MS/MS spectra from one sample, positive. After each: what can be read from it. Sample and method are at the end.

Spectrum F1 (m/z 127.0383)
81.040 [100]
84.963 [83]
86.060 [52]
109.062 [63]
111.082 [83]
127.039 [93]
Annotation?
Likely inorganic or metal-containing ion. This scan alone may not settle the call. (p = 0.73). RT = 1.2 min

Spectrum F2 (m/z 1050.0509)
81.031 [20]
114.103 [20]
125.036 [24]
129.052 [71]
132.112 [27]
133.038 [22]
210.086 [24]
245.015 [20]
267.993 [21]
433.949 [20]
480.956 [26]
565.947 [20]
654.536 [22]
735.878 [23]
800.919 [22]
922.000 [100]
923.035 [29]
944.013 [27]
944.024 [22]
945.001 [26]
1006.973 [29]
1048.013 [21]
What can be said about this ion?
Fragments with one fitting formula: 132.112 C5H14N3O+. RT = 1.2 min

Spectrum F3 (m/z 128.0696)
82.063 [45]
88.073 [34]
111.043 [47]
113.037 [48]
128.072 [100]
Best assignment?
Tentative composition C6H10NO2+. This scan alone may not settle the call. RT = 1.5 min

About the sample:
Organism: Homo sapiens
Acquired on: maXis
Study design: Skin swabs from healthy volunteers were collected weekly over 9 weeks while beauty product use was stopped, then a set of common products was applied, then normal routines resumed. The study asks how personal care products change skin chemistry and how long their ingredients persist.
This injection: material: skin swab, Armpit; method: C18 positive ESI, maXis Q-TOF; clinical group: healthy; treatment: common beauty products applied; time: week 6
Data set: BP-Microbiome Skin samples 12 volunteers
